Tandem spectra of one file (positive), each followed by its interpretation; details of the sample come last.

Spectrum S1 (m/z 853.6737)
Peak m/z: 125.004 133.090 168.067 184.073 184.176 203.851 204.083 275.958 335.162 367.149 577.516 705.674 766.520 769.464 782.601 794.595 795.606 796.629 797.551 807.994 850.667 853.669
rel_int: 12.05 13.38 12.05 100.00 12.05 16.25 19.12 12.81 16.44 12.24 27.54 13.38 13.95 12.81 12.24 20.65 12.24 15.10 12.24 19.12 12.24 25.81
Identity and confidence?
Best ion formula, uncertain: C49H94N2O7P+. A better scan would help confirm this. Retention 8.7 min.

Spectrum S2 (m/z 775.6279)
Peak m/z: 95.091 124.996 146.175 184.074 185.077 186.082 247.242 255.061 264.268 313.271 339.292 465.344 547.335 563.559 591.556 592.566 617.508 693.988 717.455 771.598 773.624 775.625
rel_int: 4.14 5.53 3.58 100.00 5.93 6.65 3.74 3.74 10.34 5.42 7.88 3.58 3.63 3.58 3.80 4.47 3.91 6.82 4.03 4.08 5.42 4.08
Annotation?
Best ion formula, uncertain: C43H88N2O7P+. (p = 0.74). Retention 8.8 min.
Assigned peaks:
- 775.625 C43H88N2O7P+ precursor
- 592.566 C38H74NO3+
- 313.271 C19H37O3+
- 264.268 C18H34N+

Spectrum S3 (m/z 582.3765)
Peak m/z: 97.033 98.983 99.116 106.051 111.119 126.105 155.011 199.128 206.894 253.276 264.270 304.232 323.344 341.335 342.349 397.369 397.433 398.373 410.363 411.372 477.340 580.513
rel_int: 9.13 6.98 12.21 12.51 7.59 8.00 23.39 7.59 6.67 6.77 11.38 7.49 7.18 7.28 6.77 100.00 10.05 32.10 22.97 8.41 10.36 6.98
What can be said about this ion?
Likely the lipid LPS 22:0 (C28H56NO9P, [M+H]+). (p = 0.71). Retention 8.8 min.
Assigned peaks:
- 410.363 C25H48NO3+
- 397.369 C25H49O3+
- 264.270 C18H34N+
- 99.116 C7H15+
- 98.983 H4O4P+

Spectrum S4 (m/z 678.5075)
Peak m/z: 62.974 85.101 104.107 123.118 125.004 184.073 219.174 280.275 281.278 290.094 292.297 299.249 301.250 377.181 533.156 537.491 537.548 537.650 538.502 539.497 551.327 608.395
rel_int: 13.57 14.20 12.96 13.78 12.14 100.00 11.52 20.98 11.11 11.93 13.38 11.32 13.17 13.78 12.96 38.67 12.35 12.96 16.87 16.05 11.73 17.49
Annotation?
Best ion formula, uncertain: C36H73NO8P+. Class: Glycerophospholipids. (p = 0.81). Retention 8.8 min.
Assigned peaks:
- 301.250 C21H33O+
- 292.297 C20H38N+
- 219.174 C15H23O+
- 104.107 C5H14NO+
- 85.101 C6H13+

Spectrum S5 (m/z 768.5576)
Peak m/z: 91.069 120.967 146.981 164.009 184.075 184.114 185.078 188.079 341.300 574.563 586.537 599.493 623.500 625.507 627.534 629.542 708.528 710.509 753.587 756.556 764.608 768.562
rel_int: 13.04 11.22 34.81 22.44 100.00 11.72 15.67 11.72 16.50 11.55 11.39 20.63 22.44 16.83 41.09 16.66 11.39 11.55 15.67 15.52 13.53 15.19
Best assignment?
Best ion formula, uncertain: C43H79NO8P+. (p = 0.74). Retention 8.8 min.
Assigned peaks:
- 710.509 C40H73NO7P+
- 708.528 C41H75NO6P+
- 627.534 C41H71O4+
- 164.009 C4H7NO4P+
- 120.967 C2H2O4P+

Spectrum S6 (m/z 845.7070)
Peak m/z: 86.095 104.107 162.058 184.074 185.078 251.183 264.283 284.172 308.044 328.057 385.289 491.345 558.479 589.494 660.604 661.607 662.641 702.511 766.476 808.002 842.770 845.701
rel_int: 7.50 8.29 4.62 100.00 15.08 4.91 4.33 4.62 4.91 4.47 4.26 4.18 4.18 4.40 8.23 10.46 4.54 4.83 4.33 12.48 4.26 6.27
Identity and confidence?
Tentatively the lipid PC O-40:2 (C48H94NO7P, [M+NH4]+). (p = 0.57). Retention 8.8 min.
Assigned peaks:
- 845.701 C48H98N2O7P+ precursor
- 662.641 C43H84NO3+
- 660.604 C39H83NO4P+
- 589.494 C34H70O5P+
- 491.345 C26H52O6P+
- 385.289 C29H37+
- 104.107 C5H14NO+
- 86.095 C5H12N+

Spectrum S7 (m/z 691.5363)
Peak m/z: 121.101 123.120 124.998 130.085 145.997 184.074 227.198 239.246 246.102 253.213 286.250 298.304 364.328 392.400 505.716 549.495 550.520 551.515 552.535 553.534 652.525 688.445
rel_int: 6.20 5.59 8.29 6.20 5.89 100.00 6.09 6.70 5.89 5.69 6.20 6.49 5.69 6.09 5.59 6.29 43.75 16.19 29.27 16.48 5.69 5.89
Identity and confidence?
Best ion formula, uncertain: C37H76N2O7P+. (p = 0.63). Retention 8.9 min.
Assigned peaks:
- 652.525 C35H75NO7P+
- 552.535 C35H70NO3+
- 551.515 C34H67N2O3+
- 550.520 C35H68NO3+
- 286.250 C20H32N+
- 239.246 C15H31N2+
- 227.198 C14H27O2+
- 130.085 C6H12NO2+
- 124.998 C4HN2O3+
- 121.101 C9H13+

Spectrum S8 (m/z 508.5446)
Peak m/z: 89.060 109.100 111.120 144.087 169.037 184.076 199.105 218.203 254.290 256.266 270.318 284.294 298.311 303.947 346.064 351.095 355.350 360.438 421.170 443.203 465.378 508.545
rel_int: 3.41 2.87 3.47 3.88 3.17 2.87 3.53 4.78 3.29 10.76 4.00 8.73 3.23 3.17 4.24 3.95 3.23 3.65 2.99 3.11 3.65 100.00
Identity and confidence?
Best ion formula, uncertain: C34H70NO+. A better scan would help confirm this. Retention 8.9 min.

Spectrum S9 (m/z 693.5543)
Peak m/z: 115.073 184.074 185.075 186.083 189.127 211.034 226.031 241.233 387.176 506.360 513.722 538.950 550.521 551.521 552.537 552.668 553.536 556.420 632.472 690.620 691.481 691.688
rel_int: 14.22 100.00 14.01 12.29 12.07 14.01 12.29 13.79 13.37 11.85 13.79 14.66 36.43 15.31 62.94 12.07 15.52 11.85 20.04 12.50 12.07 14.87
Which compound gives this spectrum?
Best ion formula, uncertain: C37H78N2O7P+. (p = 0.57). Retention 9.0 min.
Assigned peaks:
- 550.521 C35H68NO3+
- 506.360 C26H53NO6P+
- 189.127 C13H17O+

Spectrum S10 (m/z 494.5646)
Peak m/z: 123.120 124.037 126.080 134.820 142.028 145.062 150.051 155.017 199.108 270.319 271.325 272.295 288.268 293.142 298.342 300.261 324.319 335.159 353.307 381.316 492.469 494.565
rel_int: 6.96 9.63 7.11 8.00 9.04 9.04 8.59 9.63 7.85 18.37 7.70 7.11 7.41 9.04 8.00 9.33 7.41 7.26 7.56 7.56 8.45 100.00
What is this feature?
Best ion formula, uncertain: C34H72N+. A better scan would help confirm this. Retention 9.0 min.

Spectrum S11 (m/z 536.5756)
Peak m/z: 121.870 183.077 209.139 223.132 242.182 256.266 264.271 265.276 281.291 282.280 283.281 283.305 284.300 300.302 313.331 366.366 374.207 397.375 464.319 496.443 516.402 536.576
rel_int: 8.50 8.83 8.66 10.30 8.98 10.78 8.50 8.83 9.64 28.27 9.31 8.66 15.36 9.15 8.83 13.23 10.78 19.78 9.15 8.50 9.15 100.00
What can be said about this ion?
Best ion formula, uncertain: C36H74NO+. Retention 9.1 min.

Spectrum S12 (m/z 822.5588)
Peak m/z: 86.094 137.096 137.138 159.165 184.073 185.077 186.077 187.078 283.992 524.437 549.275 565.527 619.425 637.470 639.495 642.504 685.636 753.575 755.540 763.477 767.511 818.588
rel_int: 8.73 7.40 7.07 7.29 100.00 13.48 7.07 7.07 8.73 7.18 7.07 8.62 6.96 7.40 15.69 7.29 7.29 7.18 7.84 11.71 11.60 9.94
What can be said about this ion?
Tentatively the lipid PC 38:6;O (C46H80NO9P, [M+H]+). A better scan would help confirm this. (p = 0.65). Retention 9.3 min.
Assigned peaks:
- 565.527 C40H69O+
- 283.992 C10H7NO7P+
- 137.096 C9H13O+

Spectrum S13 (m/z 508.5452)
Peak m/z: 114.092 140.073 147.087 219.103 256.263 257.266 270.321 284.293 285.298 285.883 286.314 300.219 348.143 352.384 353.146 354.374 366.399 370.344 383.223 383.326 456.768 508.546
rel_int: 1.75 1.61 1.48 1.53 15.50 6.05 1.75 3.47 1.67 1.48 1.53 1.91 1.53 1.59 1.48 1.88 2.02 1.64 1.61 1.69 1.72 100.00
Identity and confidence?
C34H70NO+; most likely C34H69NO as [M+H]+. No structure assigned. Retention 9.3 min.

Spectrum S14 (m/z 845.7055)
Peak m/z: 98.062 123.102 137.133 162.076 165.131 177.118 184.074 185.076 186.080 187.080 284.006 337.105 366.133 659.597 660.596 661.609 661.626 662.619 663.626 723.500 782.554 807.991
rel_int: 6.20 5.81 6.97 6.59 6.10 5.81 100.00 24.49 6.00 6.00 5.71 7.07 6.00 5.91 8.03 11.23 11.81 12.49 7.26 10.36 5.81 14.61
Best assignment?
Tentatively the lipid PC O-40:2 (C48H94NO7P, [M+NH4]+). A better scan would help confirm this. (p = 0.66). Retention 9.4 min.
Assigned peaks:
- 162.076 C6H12NO4+

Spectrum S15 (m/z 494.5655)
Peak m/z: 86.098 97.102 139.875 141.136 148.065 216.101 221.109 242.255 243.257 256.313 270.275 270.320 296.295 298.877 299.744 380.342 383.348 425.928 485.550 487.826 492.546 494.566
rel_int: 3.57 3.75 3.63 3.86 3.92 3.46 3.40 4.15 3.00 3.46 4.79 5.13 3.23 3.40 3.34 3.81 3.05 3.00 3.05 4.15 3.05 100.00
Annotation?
Best ion formula, uncertain: C34H72N+. A better scan would help confirm this. Retention 9.7 min.

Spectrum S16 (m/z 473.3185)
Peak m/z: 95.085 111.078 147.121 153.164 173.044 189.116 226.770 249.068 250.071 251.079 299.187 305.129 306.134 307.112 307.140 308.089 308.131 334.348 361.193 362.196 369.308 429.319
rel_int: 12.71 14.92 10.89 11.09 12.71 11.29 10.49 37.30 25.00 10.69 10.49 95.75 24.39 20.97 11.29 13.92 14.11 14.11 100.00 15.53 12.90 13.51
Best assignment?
Composition C29H46O3P+; not identified further. A better scan would help confirm this. Retention 9.7 min.

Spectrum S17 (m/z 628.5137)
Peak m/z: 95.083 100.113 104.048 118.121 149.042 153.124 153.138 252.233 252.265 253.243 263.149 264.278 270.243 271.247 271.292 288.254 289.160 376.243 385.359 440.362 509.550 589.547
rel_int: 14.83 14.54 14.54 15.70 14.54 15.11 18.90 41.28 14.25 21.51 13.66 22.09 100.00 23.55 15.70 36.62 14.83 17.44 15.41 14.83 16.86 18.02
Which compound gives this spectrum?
Best ion formula, uncertain: C36H70NO7+. Retention 9.8 min.

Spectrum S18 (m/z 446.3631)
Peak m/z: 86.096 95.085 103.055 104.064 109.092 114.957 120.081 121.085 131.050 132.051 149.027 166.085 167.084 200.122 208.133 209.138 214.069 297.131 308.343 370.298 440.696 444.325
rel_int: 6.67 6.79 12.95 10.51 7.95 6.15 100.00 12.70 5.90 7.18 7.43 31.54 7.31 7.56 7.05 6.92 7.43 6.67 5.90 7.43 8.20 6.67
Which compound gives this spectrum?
C28H48NO3+; most likely C28H47NO3 as [M+H]+. No structure assigned. (p = 0.81). Retention 9.8 min.
Assigned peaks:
- 208.133 C12H18NO2+
- 167.084 C13H11+
- 166.085 C9H12NO2+
- 131.050 C9H7O+
- 120.081 C8H10N+
- 103.055 C8H7+
- 95.085 C7H11+
- 86.096 C5H12N+

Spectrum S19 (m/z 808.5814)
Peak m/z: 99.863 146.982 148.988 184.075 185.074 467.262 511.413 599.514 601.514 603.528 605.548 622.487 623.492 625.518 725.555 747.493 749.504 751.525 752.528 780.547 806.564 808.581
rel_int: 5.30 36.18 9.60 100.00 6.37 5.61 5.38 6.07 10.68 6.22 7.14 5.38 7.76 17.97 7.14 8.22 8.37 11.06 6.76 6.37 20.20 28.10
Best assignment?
C46H83NO8P+; most likely C46H82NO8P as [M+H]+. No structure assigned. (p = 0.81). Retention 10.0 min.
Assigned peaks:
- 808.581 C46H83NO8P+ precursor
- 780.547 C44H79NO8P+
- 751.525 C43H76O8P+
- 749.504 C43H74O8P+
- 605.548 C39H73O4+
- 146.982 C4H4O4P+

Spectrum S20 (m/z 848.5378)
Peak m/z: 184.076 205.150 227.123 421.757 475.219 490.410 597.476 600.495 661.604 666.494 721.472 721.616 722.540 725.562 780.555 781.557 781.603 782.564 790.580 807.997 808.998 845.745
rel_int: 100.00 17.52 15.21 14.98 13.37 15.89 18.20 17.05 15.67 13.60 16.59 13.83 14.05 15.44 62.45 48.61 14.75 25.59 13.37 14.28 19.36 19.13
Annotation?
Best ion formula, uncertain: C45H80NNaO10P+. Another ion of the same compound would help confirm this. Retention 10.1 min.

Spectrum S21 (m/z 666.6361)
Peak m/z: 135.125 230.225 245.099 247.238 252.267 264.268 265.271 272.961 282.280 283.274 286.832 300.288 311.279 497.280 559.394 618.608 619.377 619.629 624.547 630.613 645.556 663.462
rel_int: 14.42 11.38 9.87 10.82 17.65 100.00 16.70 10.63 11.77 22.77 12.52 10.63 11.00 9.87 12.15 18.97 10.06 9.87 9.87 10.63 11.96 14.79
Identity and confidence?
Likely the lipid Cer 42:1;O3 (C42H83NO4, [M+H]+). (p = 0.74). Retention 10.3 min.
Assigned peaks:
- 630.613 C42H80NO2+
- 300.288 C18H38NO2+
- 282.280 C18H36NO+
- 264.268 C18H34N+
- 252.267 C17H34N+

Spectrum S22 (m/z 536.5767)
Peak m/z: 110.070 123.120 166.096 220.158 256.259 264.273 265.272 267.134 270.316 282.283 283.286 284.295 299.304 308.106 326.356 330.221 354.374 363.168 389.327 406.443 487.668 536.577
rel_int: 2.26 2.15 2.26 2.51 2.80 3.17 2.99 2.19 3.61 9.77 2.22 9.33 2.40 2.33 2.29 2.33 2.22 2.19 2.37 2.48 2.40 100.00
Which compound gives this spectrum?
Best ion formula, uncertain: C36H74NO+. A better scan would help confirm this. Retention 10.4 min.

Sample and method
Study organism: Homo sapiens
Acquired on: maXis
Preparation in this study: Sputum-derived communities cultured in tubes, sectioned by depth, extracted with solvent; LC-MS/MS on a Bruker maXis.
Treatment: tobramycin
Material: sputum culture section
Dataset: 3D WinCF Tubes
MassIVE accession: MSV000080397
